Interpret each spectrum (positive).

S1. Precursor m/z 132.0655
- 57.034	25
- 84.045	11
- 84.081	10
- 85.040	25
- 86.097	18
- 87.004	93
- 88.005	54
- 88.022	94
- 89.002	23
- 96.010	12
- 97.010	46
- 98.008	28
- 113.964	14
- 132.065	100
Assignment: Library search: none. No formula scored well. By mass alone: 85.040 C3H5N2O+, 84.081 C5H10N+, 84.045 C4H6NO+, 57.034 C3H5O+. RT 13.5 min.

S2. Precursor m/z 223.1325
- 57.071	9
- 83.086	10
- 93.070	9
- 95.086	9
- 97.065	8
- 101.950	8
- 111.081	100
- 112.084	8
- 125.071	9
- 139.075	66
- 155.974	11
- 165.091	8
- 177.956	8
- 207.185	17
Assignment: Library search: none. No formula scored well. By mass alone: 111.081 C7H11O+, 97.065 C6H9O+, 95.086 C7H11+, 93.070 C7H9+, 83.086 C6H11+, 57.071 C4H9+. RT 13.3 min.

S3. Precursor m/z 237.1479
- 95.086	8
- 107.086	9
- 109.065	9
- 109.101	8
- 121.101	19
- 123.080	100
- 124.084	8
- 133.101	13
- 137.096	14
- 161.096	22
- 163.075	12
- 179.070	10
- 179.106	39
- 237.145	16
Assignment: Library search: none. No formula scored well. By mass alone: 133.101 C10H13+, 121.101 C9H13+, 109.101 C8H13+, 109.065 C7H9O+, 107.086 C8H11+, 95.086 C7H11+. RT 13.2 min.

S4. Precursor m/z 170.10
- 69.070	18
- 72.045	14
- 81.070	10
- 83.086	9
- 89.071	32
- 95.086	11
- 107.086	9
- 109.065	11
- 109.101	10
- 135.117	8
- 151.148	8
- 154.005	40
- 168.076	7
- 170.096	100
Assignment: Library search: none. No formula scored well. By mass alone: 109.101 C8H13+, 107.086 C8H11+, 95.086 C7H11+, 89.071 C3H9N2O+, 83.086 C6H11+, 81.070 C6H9+, 69.070 C5H9+. RT 13.3 min.

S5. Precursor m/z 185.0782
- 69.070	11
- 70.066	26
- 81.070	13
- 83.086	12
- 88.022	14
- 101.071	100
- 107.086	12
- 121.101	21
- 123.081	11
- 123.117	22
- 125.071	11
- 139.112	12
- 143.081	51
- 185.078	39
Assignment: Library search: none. No formula scored well. By mass alone: 143.081 C6H11N2O2+, 83.086 C6H11+, 69.070 C5H9+. RT 13.5 min.

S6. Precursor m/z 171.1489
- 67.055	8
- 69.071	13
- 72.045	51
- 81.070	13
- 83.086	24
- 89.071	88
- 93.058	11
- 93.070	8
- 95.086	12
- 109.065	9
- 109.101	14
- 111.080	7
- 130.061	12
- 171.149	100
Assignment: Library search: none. No formula scored well. By mass alone: 111.080 C7H11O+, 109.101 C8H13+, 95.086 C7H11+, 89.071 C3H9N2O+, 83.086 C6H11+, 81.070 C6H9+, 72.045 C3H6NO+, 69.071 C5H9+, 67.055 C5H7+. RT 13.2 min.

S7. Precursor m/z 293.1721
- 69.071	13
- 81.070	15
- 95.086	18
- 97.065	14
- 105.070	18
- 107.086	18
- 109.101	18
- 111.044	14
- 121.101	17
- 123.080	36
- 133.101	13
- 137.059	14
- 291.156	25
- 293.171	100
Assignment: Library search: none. No formula scored well. By mass alone: 121.101 C9H13+, 111.044 C6H7O2+, 109.101 C8H13+, 107.086 C8H11+, 97.065 C6H9O+, 95.086 C7H11+, 81.070 C6H9+, 69.071 C5H9+. RT 13.5 min.

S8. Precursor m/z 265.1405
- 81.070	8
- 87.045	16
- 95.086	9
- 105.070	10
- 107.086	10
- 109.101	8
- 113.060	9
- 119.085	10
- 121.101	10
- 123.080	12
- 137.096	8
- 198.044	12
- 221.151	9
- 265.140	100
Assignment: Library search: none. No formula scored well. By mass alone: 121.101 C9H13+, 109.101 C8H13+, 107.086 C8H11+, 95.086 C7H11+, 87.045 C4H7O2+, 81.070 C6H9+. RT 13.2 min.

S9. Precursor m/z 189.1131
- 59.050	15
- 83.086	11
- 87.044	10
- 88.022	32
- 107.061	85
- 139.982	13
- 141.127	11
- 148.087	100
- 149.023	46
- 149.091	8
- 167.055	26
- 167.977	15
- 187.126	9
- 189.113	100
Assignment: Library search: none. No formula scored well. By mass alone: 148.087 C8H10N3+, 107.061 C6H7N2+, 87.044 C4H7O2+, 83.086 C6H11+, 59.050 C3H7O+. RT 13.5 min.

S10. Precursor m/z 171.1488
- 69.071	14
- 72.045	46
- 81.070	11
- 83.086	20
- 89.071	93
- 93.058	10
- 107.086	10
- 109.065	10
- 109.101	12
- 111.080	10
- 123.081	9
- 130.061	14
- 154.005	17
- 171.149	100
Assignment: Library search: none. No formula scored well. By mass alone: 109.101 C8H13+, 89.071 C3H9N2O+, 83.086 C6H11+, 81.070 C6H9+, 72.045 C3H6NO+, 69.071 C5H9+. RT 13.4 min.

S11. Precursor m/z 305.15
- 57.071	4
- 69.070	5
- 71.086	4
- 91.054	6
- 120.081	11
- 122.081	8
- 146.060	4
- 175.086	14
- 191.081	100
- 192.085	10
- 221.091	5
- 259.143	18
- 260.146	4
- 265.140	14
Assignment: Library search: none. No formula scored well. By mass alone: 122.081 C4H12NO3+, 120.081 C8H10N+, 91.054 C7H7+, 69.070 C5H9+. RT 13.3 min.

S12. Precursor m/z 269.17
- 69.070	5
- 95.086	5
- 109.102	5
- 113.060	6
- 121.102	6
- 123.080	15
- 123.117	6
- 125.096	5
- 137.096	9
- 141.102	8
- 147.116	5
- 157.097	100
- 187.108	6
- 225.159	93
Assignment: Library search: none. No formula scored well. By mass alone: 123.117 C9H15+, 121.102 C9H13+, 109.102 C8H13+, 95.086 C7H11+. RT 13.5 min.

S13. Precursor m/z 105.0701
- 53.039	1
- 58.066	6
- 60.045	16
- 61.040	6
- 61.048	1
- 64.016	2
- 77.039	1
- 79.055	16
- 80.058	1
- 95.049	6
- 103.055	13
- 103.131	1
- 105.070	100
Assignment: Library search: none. No formula scored well. By mass alone: 103.055 C8H7+, 79.055 C6H7+. RT 13.1 min.

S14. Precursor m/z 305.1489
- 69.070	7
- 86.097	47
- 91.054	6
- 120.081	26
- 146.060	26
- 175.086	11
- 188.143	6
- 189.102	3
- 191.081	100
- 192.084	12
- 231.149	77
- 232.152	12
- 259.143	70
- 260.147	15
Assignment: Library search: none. No formula scored well. By mass alone: 120.081 C8H10N+, 91.054 C7H7+, 86.097 C5H12N+, 69.070 C5H9+. Possible markers: 120.081 (phenylalanine immonium), 86.097 (leucine or isoleucine immonium). RT 13.5 min.

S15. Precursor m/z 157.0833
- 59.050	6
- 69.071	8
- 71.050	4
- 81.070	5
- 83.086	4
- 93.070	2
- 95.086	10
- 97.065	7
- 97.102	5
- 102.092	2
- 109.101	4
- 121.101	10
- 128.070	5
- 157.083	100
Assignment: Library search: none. No formula scored well. By mass alone: 59.050 C3H7O+. RT 13.3 min.

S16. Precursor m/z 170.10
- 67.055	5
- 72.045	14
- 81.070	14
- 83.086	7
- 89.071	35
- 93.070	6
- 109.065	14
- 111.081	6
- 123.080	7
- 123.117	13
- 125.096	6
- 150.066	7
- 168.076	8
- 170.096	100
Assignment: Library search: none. No formula scored well. By mass alone: 123.117 C9H15+, 93.070 C7H9+, 89.071 C3H9N2O+, 83.086 C6H11+, 81.070 C6H9+, 67.055 C5H7+. RT 13.1 min.

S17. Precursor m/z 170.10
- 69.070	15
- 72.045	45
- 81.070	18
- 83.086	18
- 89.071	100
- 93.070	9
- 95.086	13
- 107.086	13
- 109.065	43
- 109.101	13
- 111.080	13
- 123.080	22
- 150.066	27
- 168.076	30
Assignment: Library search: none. No formula scored well. By mass alone: 109.101 C8H13+, 107.086 C8H11+, 95.086 C7H11+, 93.070 C7H9+, 89.071 C3H9N2O+, 83.086 C6H11+, 81.070 C6H9+, 69.070 C5H9+. RT 13.5 min.

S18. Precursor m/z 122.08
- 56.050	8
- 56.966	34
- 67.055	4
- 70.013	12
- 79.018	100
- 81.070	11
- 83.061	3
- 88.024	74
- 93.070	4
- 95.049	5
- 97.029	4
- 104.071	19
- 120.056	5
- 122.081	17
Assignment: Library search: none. No formula scored well. By mass alone: 104.071 C4H10NO2+. RT 13.3 min.

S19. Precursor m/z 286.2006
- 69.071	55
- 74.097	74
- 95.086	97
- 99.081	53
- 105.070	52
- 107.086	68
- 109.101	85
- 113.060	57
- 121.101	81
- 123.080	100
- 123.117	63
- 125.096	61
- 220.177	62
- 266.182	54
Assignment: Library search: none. No formula scored well. By mass alone: 123.117 C9H15+, 121.101 C9H13+, 113.060 C6H9O2+, 109.101 C8H13+, 107.086 C8H11+, 99.081 C6H11O+, 95.086 C7H11+, 74.097 C4H12N+, 69.071 C5H9+. RT 13.3 min.

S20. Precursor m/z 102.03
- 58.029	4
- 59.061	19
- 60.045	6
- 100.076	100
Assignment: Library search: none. No formula scored well. RT 13.2 min.

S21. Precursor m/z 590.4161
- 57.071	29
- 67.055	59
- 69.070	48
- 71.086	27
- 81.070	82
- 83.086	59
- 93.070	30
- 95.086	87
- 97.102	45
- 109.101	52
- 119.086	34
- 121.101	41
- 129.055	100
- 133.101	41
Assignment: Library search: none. No formula scored well. By mass alone: 133.101 C10H13+, 121.101 C9H13+, 119.086 C9H11+, 109.101 C8H13+, 97.102 C7H13+, 95.086 C7H11+, 93.070 C7H9+, 83.086 C6H11+, 81.070 C6H9+, 71.086 C5H11+, 69.070 C5H9+, 67.055 C5H7+, 57.071 C4H9+. RT 13.3 min.

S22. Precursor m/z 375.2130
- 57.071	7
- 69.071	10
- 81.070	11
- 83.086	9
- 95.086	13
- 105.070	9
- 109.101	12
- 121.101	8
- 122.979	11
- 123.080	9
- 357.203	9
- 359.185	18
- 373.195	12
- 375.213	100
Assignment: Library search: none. No formula scored well. By mass alone: 123.080 C8H11O+, 121.101 C9H13+, 109.101 C8H13+, 105.070 C8H9+, 95.086 C7H11+, 83.086 C6H11+, 81.070 C6H9+, 69.071 C5H9+, 57.071 C4H9+. RT 13.3 min.

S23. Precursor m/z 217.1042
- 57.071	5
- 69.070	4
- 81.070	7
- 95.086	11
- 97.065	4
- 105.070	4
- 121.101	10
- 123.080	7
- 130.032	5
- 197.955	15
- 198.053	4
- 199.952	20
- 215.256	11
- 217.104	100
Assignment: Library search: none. No formula scored well. By mass alone: 105.070 C8H9+, 81.070 C6H9+, 57.071 C4H9+. RT 13.5 min.

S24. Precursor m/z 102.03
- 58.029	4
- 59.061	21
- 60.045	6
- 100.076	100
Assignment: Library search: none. No formula scored well. RT 13.6 min.

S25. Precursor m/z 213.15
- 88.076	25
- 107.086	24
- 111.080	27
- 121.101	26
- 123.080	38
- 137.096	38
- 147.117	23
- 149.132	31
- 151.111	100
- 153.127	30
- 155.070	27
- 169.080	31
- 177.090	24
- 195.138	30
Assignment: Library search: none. No formula scored well. By mass alone: 149.132 C11H17+, 147.117 C11H15+, 121.101 C9H13+, 111.080 C7H11O+, 107.086 C8H11+. RT 13.5 min.

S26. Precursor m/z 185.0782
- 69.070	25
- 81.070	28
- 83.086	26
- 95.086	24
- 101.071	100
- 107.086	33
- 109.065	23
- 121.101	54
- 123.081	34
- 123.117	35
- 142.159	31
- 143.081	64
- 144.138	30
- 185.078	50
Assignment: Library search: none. No formula scored well. By mass alone: 143.081 C6H11N2O2+, 83.086 C6H11+, 69.070 C5H9+. RT 13.1 min.

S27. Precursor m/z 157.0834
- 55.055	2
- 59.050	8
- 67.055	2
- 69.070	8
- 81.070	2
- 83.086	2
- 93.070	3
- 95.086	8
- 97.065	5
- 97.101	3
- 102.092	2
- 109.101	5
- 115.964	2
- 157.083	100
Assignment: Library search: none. No formula scored well. By mass alone: 59.050 C3H7O+. RT 13.5 min.

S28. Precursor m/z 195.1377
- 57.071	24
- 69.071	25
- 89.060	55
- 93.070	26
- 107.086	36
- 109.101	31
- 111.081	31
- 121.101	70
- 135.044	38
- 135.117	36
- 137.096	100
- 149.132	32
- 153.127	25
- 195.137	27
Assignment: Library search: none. No formula scored well. By mass alone: 135.117 C10H15+, 121.101 C9H13+, 111.081 C7H11O+, 109.101 C8H13+, 107.086 C8H11+, 93.070 C7H9+, 89.060 C4H9O2+, 69.071 C5H9+, 57.071 C4H9+. Possible markers: 89.060 (polyethylene glycol unit). RT 13.4 min.

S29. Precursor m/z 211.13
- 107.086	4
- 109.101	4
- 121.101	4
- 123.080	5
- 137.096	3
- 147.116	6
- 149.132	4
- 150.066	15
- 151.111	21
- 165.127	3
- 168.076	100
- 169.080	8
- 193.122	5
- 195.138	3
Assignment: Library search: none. No formula scored well. By mass alone: 150.066 C7H8N3O+. RT 13.4 min.

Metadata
Organism: Nostoc punctiforme
MS platform: Q Exactive
Preparation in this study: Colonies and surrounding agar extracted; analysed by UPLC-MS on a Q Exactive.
Study design: Nostoc punctiforme wild type and a pks2 knockout mutant were grown on nitrogen-replete (BG11) and nitrogen-free (BG110) agar. Colonies and surrounding agar were extracted to compare metabolite profiles between mutant and wild type.
Sample: medium: BG110 agar (no nitrogen); strain: ATCC 29133 (PCC 73102); extract: colony and surrounding agar; genotype: wild type
Dataset: Nostoc punctiforme ATCC 29133
